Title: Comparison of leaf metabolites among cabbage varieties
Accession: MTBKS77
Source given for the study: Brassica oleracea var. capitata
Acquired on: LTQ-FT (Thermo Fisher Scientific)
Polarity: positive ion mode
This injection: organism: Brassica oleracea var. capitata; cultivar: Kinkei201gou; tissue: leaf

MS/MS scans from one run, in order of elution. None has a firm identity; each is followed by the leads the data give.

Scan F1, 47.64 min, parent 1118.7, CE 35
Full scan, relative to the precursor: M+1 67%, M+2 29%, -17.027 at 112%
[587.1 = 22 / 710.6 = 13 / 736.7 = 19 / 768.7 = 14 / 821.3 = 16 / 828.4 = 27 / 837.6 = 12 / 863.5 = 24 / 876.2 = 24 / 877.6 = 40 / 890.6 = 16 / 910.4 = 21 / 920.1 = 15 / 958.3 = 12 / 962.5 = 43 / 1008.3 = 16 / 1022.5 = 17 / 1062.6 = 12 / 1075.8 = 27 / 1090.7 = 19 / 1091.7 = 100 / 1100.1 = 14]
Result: Ion formula probably C60H96N9O11+. This ion alone may not settle the call.

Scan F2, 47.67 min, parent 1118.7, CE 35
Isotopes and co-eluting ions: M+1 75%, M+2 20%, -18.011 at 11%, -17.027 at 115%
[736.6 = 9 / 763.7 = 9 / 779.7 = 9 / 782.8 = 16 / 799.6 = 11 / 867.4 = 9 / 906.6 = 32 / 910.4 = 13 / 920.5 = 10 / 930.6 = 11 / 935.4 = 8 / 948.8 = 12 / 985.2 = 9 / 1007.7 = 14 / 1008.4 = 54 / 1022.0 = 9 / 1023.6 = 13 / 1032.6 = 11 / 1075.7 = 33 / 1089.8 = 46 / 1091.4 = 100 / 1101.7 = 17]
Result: Ion formula probably C60H96N9O11+. This ion alone may not settle the call.

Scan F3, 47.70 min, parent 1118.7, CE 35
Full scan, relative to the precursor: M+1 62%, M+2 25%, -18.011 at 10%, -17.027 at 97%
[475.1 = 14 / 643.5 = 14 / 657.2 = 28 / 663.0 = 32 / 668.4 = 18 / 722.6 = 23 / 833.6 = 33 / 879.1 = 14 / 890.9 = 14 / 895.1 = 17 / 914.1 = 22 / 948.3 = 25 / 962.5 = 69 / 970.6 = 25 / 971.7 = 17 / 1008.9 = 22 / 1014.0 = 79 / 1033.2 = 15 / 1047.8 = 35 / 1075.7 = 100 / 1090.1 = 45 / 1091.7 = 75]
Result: Ion formula probably C60H96N9O11+. This ion alone may not settle the call.

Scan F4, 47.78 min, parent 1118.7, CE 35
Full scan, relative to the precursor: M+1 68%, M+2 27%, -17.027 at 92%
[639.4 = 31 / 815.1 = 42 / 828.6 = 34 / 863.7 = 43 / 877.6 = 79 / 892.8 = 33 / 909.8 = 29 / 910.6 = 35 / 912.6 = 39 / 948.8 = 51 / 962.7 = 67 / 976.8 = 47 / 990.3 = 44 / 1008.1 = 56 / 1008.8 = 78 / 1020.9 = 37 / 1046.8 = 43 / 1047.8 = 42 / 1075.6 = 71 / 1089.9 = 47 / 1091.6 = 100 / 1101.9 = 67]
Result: Ion formula probably C60H96N9O11+. This ion alone may not settle the call.

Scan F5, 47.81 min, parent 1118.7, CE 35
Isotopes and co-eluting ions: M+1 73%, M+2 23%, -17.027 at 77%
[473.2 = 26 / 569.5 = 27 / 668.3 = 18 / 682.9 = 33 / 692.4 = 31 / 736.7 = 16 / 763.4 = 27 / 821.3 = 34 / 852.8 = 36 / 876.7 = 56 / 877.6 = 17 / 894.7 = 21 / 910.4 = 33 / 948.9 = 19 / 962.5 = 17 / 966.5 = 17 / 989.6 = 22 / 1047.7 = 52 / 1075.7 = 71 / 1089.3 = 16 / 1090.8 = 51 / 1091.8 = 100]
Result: Ion formula probably C60H96N9O11+. This ion alone may not settle the call.

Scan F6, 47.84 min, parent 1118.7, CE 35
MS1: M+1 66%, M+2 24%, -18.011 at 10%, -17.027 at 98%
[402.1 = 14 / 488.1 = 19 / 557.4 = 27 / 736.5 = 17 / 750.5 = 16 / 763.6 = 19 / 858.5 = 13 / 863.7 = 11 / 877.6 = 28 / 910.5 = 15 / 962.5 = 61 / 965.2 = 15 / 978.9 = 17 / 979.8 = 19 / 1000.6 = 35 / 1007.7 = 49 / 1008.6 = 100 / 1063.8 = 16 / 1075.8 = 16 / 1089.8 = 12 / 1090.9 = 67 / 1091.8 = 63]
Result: Ion formula probably C60H96N9O11+. This ion alone may not settle the call. (p = 0.82)

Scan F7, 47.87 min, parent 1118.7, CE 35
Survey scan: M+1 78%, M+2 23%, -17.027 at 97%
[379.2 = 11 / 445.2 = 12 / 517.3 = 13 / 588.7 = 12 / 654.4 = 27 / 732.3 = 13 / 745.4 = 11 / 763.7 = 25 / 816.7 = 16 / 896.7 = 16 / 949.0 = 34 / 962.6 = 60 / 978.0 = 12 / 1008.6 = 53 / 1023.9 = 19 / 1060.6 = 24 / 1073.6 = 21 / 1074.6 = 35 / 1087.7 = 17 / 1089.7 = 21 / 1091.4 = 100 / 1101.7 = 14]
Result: Ion formula probably C60H96N9O11+. This ion alone may not settle the call. (p = 0.85)

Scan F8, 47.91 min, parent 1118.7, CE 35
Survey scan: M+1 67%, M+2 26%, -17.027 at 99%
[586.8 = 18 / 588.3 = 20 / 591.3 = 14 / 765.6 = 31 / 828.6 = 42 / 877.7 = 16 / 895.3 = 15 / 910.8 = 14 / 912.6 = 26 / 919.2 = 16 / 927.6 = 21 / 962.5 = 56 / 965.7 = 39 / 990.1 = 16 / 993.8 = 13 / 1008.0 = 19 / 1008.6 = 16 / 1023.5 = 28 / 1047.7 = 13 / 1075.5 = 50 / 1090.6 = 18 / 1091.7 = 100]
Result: Ion formula probably C60H96N9O11+. This ion alone may not settle the call.

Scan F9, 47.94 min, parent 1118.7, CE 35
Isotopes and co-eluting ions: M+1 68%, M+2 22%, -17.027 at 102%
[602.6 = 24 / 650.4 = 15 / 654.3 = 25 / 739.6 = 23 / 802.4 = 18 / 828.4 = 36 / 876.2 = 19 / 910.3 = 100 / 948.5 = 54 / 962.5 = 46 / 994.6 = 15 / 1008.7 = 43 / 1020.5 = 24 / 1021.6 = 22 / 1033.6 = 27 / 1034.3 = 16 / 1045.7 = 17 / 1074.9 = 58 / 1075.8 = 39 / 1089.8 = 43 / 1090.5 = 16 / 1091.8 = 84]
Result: Ion formula probably C60H96N9O11+. This ion alone may not settle the call.

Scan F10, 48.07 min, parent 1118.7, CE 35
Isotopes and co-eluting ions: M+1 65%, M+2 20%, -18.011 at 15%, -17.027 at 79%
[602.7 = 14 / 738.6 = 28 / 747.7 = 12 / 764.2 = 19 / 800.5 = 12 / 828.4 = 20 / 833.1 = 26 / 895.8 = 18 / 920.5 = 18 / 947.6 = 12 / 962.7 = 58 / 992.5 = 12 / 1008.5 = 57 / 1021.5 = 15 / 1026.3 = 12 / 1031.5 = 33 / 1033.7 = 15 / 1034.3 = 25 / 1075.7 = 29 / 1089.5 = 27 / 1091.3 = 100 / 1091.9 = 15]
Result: Ion formula probably C60H96N9O11+. This ion alone may not settle the call.

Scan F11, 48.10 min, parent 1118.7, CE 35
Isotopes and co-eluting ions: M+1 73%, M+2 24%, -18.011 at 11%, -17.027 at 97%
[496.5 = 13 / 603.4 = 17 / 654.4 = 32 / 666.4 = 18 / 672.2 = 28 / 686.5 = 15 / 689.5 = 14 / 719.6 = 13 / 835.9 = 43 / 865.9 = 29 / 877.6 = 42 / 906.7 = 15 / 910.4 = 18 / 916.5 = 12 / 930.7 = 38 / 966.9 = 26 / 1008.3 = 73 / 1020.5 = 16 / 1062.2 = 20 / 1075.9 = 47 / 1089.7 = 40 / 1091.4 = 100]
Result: Ion formula probably C60H96N9O11+. This ion alone may not settle the call.

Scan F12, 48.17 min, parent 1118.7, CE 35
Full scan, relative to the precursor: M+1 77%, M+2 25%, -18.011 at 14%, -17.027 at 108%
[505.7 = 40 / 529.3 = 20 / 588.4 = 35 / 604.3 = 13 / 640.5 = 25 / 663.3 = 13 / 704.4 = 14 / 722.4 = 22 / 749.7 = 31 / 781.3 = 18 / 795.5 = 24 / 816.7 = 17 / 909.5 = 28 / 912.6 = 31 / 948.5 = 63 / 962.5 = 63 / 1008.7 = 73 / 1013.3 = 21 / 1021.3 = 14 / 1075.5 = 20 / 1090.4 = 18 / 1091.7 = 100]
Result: Ion formula probably C60H96N9O11+. This ion alone may not settle the call.

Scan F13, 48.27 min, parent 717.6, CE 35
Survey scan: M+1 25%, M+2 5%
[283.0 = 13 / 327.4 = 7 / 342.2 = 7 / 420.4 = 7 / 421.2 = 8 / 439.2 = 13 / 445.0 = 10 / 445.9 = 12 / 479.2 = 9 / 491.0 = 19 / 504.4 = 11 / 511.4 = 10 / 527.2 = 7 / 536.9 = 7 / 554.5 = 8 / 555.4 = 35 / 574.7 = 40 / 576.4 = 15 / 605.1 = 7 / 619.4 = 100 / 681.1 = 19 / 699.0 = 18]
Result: Ion formula probably C40H78NO9+. What was isolated is the M+1 isotope of that ion.

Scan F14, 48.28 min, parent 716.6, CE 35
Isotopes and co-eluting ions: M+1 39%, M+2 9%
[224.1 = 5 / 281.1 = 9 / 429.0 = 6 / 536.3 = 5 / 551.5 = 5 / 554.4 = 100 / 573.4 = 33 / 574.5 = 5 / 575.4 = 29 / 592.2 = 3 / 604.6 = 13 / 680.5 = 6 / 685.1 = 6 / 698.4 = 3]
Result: Ion formula probably C40H78NO9+. This scan alone may not settle the call.

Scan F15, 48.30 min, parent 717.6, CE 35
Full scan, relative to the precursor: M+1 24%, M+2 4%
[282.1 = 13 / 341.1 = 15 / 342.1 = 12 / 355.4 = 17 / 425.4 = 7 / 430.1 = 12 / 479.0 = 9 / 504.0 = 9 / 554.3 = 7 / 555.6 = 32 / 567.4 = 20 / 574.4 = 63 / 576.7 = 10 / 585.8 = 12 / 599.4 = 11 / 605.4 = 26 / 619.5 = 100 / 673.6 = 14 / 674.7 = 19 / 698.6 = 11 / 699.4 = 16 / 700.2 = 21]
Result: A weak lead: HexCer 34:1;O3, C40H77NO9, [M+H]+. What was isolated is the M+1 isotope of that ion. (p = 0.63)

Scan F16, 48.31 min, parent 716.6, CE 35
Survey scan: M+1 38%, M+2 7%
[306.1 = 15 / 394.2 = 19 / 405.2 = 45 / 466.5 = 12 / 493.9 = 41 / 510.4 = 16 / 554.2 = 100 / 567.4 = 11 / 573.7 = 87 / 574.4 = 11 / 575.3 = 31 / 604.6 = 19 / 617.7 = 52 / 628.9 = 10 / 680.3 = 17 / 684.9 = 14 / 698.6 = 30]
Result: Ion formula probably C40H78NO9+. This scan alone may not settle the call.

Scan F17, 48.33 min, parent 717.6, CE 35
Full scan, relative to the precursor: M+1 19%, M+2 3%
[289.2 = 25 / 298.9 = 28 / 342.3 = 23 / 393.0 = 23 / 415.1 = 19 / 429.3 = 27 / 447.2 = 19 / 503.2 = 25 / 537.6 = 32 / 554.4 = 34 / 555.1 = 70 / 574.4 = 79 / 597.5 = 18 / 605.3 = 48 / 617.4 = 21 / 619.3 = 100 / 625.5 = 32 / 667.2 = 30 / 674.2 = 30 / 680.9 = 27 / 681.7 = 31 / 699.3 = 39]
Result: Ion formula probably C40H78NO9+. What was isolated is the M+1 isotope of that ion.

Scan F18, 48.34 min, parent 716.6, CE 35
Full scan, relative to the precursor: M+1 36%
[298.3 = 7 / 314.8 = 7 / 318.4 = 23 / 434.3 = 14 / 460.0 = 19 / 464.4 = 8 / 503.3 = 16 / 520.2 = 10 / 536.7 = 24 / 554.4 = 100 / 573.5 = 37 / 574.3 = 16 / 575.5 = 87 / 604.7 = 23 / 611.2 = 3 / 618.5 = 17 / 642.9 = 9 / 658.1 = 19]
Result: Ion formula probably C40H78NO9+. This scan alone may not settle the call.

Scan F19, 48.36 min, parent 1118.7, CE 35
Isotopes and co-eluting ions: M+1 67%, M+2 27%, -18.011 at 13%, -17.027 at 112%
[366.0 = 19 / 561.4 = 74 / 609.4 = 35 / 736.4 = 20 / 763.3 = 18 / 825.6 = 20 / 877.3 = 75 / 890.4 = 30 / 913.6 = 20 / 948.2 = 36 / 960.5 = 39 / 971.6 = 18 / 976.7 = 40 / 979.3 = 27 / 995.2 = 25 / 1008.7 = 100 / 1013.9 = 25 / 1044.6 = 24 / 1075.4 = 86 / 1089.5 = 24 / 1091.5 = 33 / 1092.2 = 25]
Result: Ion formula probably C60H96N9O11+. This ion alone may not settle the call.

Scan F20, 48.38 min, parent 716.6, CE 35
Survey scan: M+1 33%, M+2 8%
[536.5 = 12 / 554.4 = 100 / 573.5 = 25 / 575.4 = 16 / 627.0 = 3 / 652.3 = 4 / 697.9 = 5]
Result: Ion formula probably C40H78NO9+. This scan alone may not settle the call.

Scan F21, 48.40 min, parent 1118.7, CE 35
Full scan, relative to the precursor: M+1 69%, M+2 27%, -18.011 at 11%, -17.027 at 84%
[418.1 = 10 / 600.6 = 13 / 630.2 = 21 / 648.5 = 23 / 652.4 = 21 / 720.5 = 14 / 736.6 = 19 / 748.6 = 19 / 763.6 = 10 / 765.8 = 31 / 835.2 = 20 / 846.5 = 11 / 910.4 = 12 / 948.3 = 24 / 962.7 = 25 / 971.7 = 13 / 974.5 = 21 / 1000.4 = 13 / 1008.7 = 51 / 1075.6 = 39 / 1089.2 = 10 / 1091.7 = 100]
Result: Ion formula probably C60H96N9O11+. This ion alone may not settle the call.

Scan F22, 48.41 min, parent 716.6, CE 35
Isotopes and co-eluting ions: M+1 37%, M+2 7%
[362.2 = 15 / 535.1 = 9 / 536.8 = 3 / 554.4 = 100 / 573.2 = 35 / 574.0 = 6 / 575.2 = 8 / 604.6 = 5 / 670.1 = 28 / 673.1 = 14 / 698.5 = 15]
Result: Ion formula probably C40H78NO9+. This scan alone may not settle the call. (p = 0.69)
